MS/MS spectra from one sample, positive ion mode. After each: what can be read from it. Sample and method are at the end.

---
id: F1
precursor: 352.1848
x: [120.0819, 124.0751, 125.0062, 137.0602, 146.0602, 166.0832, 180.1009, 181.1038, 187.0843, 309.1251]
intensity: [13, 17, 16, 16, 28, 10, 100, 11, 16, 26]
Low-mass fragments fit 137.0602 C8H9O2+. Candidate ion formulas, none certain: C17H26N3O5+ 0.13. RT 230 s.

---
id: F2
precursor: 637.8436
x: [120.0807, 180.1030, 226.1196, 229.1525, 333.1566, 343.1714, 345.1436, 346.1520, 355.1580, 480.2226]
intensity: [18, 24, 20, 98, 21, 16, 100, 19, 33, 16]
Low-mass fragments fit 120.0807 C8H10N+. Often a marker: 120.0807 (phenylalanine immonium); isomers are possible. RT 248 s.

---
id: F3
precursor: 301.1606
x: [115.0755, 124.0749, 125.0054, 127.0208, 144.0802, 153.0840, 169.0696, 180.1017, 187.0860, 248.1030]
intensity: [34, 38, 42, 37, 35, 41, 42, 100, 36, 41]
Low-mass fragments fit 115.0755 C6H11O2+. RT 202 s.

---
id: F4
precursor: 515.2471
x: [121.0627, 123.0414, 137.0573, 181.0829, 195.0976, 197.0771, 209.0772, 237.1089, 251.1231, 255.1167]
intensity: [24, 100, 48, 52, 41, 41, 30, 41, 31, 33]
Tentative composition C21H35N6O9+. This spectrum alone may not be enough to confirm it. RT 664 s.
Fragment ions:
m/z 181.0829 C6H9N6O+
m/z 121.0627 C6H7N3+•

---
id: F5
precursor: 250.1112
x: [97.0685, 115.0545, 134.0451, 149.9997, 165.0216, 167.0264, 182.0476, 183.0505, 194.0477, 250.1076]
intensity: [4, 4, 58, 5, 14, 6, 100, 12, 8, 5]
Ion C11H16N5S+, likely [M+H]+ of C11H15N5S; structure open. Much of the strong signal is not assigned to this ion. RT 271 s.

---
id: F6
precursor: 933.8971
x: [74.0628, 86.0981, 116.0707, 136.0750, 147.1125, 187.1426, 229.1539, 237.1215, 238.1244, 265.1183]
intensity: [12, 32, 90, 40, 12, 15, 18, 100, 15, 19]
Low-mass fragments fit 116.0707 C5H10NO2+. RT 293 s.

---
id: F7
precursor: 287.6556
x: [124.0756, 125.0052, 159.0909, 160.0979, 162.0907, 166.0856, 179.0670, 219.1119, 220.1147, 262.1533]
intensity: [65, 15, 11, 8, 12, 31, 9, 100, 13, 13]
Unknown. RT 197 s.

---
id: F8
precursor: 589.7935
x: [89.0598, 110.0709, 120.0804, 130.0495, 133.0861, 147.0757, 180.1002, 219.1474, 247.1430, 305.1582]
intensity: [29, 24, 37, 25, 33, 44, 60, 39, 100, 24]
Low-mass fragments fit 147.0757 C5H11N2O3+, 133.0861 C6H13O3+, 130.0495 C5H8NO3+, 120.0804 C8H10N+, 89.0598 C4H9O2+. Often a marker: 133.0861 (polyethylene glycol unit), 120.0804 (phenylalanine immonium), 89.0598 (polyethylene glycol unit); isomers are possible. RT 228 s.

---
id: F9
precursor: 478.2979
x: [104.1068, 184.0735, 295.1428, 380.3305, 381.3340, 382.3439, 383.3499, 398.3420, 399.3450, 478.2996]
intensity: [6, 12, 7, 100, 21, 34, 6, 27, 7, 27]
Tentative composition C27H44NO4S+. Class: Steroids and steroid derivatives. RT 270 s.
Fragment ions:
m/z 478.2996 C27H44NO4S+ (precursor)
m/z 398.3420 C27H44NO+ loss of SO3
m/z 382.3439 C27H44N+ loss of O4S
m/z 380.3305 C27H42N+ loss of H2O4S
m/z 184.0735 C9H12O4+•
m/z 104.1068 C5H14NO+

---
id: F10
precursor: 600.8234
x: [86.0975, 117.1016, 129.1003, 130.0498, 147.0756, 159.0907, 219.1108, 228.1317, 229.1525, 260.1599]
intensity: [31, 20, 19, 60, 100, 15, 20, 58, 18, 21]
Low-mass fragments fit 159.0907 C10H11N2+, 147.0756 C5H11N2O3+, 130.0498 C5H8NO3+, 117.1016 C5H13N2O+. Often a marker: 159.0907 (tryptophan immonium); isomers are possible. RT 197 s.

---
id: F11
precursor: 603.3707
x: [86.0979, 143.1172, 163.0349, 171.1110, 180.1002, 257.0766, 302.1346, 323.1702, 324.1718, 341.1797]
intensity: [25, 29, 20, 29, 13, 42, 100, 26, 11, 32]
Unassigned. RT 210 s.

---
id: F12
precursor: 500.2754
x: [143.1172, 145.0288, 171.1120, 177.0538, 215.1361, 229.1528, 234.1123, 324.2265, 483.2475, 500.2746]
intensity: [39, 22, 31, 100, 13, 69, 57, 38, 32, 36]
Ion C27H38N3O6+, likely [M+H]+ of C27H37N3O6; structure open. RT 205 s.
Ranked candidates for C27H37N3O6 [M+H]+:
COc1cc(C=CC(=O)N(CCCN)CCCCNC(=O)CCc2ccc(O)c(OC)c2)ccc1O (in silico) 0.05
COc1cc(C=CC(=O)N(CCCCNCCCN)C(=O)CCc2ccc(O)c(OC)c2)ccc1O (in silico) 0.04
COc1cc(C=CC(=O)NCCCNCCCCNC(=O)CCc2ccc(O)c(OC)c2)ccc1O (in silico) 0.04
other 0.87
Fragment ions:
m/z 500.2746 C27H38N3O6+ (precursor)
m/z 483.2475 C27H35N2O6+ loss of NH3
m/z 324.2265 C17H30N3O3+ loss of C10H8O3
m/z 234.1123 C13H16NO3+
m/z 229.1528 C11H21N2O3+
m/z 177.0538 C10H9O3+
m/z 171.1120 C8H15N2O2+
m/z 145.0288 C9H5O2+
m/z 143.1172 C7H15N2O+

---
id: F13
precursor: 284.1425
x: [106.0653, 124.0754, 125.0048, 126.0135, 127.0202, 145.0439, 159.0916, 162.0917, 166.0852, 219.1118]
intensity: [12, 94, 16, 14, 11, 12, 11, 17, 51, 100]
Low-mass fragments fit 106.0653 C7H8N+. Candidate ion formulas, none certain: C13H22N3O2S+ 0.10. RT 201 s.

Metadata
Sample origin: Homo sapiens
Mass spectrometer: maXis
Preparation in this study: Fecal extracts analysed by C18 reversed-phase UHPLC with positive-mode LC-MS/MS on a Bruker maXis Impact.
Material: feces
Method: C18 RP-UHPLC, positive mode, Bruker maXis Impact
Treatment: baseline before ketone supplementation
Time: baseline
Project: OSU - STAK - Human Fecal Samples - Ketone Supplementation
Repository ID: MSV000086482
